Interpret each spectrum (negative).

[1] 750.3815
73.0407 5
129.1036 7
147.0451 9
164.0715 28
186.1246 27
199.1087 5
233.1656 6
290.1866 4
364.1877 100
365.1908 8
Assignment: Small ions: 129.1036 C6H13N2O-, 73.0407 C2H5N2O-. Ranked ion formulas (unconfirmed): C37H56N3O13- 0.09. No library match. Energy setting: 27.5.

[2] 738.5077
78.9589 50 O3P-
152.9958 28 C3H6O5P-
261.7259 26
279.2333 100 C18H31O2-
416.7849 27
625.9412 26
Assignment: Ion C41H73NO8P-, likely [M-H]- of C41H74NO8P; structure open. Class: Glycerophospholipids. Energy setting: 27.5.
Ranked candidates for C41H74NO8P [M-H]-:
  LNAPE 18:2/N-18:2, CCCCCC=CCC=CCCCCCCCC(=O)NCCOP(=O)(O)OCC(O)COC(=O)CCCCCCCC=CCC=CCCCCC: 30%
  something else: 70%

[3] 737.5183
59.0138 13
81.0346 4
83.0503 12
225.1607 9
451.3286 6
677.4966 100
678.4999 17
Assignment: Losses from the precursor: C2H4O2 to 677.4966. Small ions: 83.0503 C5H7O-, 59.0138 C2H3O2-. No confident formula. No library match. Energy setting: 27.5.

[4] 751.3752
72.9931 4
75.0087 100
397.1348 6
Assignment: Ranked ion formulas (unconfirmed): C35H59O17- 0.83; C48H51N2O6- 0.14. Assuming C35H59O17-: fragments: 397.1348 C15H25O12-, 75.0087 C2H3O3-, 72.9931 C2HO3-. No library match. Energy setting: 27.5.

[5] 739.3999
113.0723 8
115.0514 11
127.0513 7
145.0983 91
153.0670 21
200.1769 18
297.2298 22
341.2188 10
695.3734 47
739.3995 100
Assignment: Small ions: 153.0670 C7H9N2O2-, 145.0983 C6H13N2O2-, 127.0513 C5H7N2O2-, 115.0514 C4H7N2O2-, 113.0723 C5H9N2O-. No confident formula. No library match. Energy setting: 27.5.

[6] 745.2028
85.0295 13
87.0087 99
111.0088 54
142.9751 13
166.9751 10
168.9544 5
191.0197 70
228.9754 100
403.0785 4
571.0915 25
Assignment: Small ions: 111.0088 C5H3O3-, 87.0087 C3H3O3-, 85.0295 C4H5O2-. No confident formula. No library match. Energy setting: 27.5.

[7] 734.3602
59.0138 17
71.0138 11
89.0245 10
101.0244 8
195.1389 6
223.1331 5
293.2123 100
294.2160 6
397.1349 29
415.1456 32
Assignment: Small ions: 101.0244 C4H5O3-, 89.0245 C3H5O3-, 71.0138 C3H3O2-, 59.0138 C2H3O2-. Ranked ion formulas (unconfirmed): C47H48N3O5- 0.16. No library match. Energy setting: 27.5.

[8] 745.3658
57.0345 51 C3H5O-
59.0138 63 C2H3O2-
61.9883 100
71.0138 30 C3H3O2-
73.0294 29 C3H5O2-
89.0245 24 C3H5O3-
99.0452 24 C5H7O2-
101.0244 34 C4H5O3-
601.3213 18
745.3650 48 C36H57O16- (precursor)
Assignment: Ion formula probably C36H57O16-. Energy setting: 27.5.

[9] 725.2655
59.0137 5 C2H3O2-
117.0346 16 C8H5O-
119.0503 5 C8H7O-
145.0295 100 C9H5O2-
146.0331 3
163.0400 11 C9H7O3-
187.0401 4 C11H7O3-
296.0695 3
325.0927 46 C15H17O8-
353.0665 3
Assignment: Ion C34H45O17-, likely [M-H]- of C34H46O17; structure open. Class: Prenol lipids. Energy setting: 27.5.

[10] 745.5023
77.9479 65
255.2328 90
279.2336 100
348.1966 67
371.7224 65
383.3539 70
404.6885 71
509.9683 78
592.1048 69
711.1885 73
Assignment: Ion C40H74O10P-, likely [M-H]- of C40H75O10P; structure open. Some main peaks are unassigned, so the spectrum may be mixed. Energy setting: 27.5.

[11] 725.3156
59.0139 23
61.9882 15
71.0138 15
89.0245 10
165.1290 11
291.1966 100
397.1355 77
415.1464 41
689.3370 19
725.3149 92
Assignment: Small ions: 165.1290 C11H17O-, 89.0245 C3H5O3-, 71.0138 C3H3O2-, 59.0139 C2H3O2-. No confident formula. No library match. Energy setting: 27.5.

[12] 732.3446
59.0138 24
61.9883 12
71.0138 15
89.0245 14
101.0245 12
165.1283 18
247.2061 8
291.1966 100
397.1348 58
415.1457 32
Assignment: Small ions: 165.1283 C11H17O-, 101.0245 C4H5O3-, 89.0245 C3H5O3-, 71.0138 C3H3O2-, 59.0138 C2H3O2-. Ranked ion formulas (unconfirmed): C47H46N3O5- 0.17. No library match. Energy setting: 27.5.

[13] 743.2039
109.0295 5 C6H5O2-
121.0295 9 C7H5O2-
241.0506 4
242.0582 7
243.0661 100 C14H11O4-
244.0690 4
271.0976 7 C16H15O4-
297.0771 8 C17H13O5-
341.0642 14
359.0771 8 C18H15O8-
Assignment: Ion C32H39O20-, likely [M-H]- of C32H40O20; structure open. Class: Stilbenes. Energy setting: 27.5.

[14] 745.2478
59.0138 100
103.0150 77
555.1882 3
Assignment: Small ions: 59.0138 C2H3O2-. Ranked ion formulas (unconfirmed): C35H41N2O16- 0.16. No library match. Energy setting: 27.5.

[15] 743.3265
59.0138 20 C2H3O2-
61.9883 18
71.0138 13 C3H3O2-
291.1972 20 C18H27O3-
309.2070 100 C18H29O4-
397.1357 22
415.1464 26 C15H27O13-
707.3500 100 C33H55O16- (HCl lost)
708.3563 11
743.3293 27 C33H56ClO16- (precursor)
Assignment: Ion formula probably C33H56ClO16-. Energy setting: 27.5.

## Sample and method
Source given for the study: Pinellia ternata
MS platform: Q Exactive
Data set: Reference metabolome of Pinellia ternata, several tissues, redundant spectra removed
